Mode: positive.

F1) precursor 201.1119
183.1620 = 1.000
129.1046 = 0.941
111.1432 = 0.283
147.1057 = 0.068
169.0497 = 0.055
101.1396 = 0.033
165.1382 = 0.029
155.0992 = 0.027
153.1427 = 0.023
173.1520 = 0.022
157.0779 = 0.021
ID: Best ion formula, uncertain: C10H17O4+. This scan alone may not settle the call. Some main peaks are unassigned, so the spectrum may be mixed. Observed at 6.6 min.

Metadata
Species: Homo sapiens
Acquired on: LTQ Orbitrap Velos (Thermo Scientific)
Material: maternal plasma
Project: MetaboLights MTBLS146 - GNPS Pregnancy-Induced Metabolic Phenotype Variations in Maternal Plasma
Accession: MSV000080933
